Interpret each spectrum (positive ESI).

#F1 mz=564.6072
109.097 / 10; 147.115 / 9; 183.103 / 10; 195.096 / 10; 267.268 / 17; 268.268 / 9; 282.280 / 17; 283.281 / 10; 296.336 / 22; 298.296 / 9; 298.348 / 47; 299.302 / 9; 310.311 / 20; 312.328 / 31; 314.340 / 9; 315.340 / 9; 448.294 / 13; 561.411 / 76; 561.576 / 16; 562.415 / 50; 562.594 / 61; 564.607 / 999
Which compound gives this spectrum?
Ion formula probably C38H78NO+. RT = 8.8 min

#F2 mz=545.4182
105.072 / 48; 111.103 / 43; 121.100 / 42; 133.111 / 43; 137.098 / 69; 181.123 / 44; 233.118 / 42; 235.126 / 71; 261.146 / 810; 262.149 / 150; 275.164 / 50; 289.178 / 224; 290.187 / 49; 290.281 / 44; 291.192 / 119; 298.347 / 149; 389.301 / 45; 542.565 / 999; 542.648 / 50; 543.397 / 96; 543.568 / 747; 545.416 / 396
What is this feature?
Ion formula probably C32H58NaO5+. This scan alone may not settle the call. Some main peaks are unassigned, so the spectrum may be mixed. RT = 8.8 min

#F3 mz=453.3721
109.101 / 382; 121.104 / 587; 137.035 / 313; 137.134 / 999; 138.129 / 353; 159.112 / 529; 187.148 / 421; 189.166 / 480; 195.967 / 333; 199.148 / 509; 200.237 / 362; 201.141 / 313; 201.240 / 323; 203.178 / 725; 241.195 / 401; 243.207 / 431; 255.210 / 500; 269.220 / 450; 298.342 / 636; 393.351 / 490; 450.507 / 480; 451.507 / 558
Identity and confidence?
Composition C31H49O2+; not identified further. RT = 8.9 min

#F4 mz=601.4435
315.157 / 50; 317.172 / 999 (C17H26NaO4+); 318.176 / 156; 599.426 / 80; 601.443 / 229 (C35H62NaO6+ precursor)
Best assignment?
Ion formula probably C35H62NaO6+. Another ion of the same compound would help confirm this. RT = 9.0 min

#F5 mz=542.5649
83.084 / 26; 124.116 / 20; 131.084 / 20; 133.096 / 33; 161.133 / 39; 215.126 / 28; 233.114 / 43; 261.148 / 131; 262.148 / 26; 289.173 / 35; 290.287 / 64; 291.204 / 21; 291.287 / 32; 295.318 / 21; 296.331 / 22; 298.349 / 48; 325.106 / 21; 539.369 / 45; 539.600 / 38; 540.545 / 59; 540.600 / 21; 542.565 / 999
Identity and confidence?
Small ions: 161.133 C12H17+, 133.096 C5H13N2O2+. No formula scored well. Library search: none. RT = 9.0 min

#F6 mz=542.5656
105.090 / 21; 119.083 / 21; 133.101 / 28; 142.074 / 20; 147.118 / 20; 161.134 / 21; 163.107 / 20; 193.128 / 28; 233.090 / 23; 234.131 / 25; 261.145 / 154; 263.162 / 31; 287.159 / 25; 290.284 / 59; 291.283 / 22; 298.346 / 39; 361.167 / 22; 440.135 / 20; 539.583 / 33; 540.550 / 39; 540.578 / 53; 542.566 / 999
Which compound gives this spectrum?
Small ions: 163.107 C6H15N2O3+, 147.118 C11H15+, 133.101 C10H13+, 105.090 C5H13O2+. No formula scored well. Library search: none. RT = 9.0 min

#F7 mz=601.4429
81.068 / 44; 315.158 / 53; 317.173 / 973 (C17H26NaO4+); 318.175 / 177; 319.184 / 41; 411.361 / 999; 412.364 / 312; 413.367 / 50; 601.443 / 206 (C35H62NaO6+ precursor)
What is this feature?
Ion formula probably C35H62NaO6+. Another ion of the same compound would help confirm this. RT = 9.1 min

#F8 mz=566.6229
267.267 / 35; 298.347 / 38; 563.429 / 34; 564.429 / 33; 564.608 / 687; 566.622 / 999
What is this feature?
Ion C38H80NO+, likely [M]+ of C38H80NO; structure open. RT = 9.1 min

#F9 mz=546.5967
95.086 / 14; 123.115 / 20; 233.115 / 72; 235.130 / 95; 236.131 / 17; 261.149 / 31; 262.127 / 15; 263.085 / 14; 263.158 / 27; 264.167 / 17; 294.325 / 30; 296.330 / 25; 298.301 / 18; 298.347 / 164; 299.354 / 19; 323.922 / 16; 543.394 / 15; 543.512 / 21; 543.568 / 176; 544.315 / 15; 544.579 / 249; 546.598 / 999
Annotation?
Ion formula probably C38H76N+. RT = 9.1 min

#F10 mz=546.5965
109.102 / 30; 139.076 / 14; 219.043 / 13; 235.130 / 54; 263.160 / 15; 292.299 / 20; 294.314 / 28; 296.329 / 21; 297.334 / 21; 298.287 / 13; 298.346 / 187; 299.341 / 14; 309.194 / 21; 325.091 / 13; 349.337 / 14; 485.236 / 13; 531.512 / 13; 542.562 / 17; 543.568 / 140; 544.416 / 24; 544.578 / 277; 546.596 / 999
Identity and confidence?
Ion formula probably C38H76N+. RT = 9.2 min

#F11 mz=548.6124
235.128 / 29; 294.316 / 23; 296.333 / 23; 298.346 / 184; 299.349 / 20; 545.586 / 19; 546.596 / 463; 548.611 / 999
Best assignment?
Composition C38H78N+; not identified further. RT = 9.3 min

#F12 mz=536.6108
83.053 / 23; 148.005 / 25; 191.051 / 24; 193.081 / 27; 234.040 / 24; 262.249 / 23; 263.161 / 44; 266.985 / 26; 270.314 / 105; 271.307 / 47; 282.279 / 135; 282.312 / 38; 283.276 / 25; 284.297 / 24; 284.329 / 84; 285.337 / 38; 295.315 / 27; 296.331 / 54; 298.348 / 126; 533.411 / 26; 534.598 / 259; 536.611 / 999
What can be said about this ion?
Ion formula probably C37H78N+. RT = 9.3 min

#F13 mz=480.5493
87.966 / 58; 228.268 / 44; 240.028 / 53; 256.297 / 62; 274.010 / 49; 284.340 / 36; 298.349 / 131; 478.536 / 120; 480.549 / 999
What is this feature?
Composition C33H70N+; not identified further. RT = 9.3 min

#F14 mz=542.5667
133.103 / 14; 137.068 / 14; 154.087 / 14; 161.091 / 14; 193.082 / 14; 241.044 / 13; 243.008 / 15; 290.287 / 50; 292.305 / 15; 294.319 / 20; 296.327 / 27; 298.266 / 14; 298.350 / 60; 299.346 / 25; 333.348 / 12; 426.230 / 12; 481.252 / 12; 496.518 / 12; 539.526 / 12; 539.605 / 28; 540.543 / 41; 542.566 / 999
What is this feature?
Small ions: 161.091 C6H13N2O3+, 154.087 C8H12NO2+. No formula scored well. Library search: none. RT = 9.6 min

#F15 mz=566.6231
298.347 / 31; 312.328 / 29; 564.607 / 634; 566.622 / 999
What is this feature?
Ion C38H80NO+, likely [M]+ of C38H80NO; structure open. RT = 9.6 min

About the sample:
Organism or sample type: Homo sapiens
Mass spectrometer: maXis
Time: lab visit
Treatment: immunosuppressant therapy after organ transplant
Side: Left
Clinical group: transplant recipients, chronic illness
Extract: methanol 100%
Method: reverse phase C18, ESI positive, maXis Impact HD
Material: hand skin swab
Data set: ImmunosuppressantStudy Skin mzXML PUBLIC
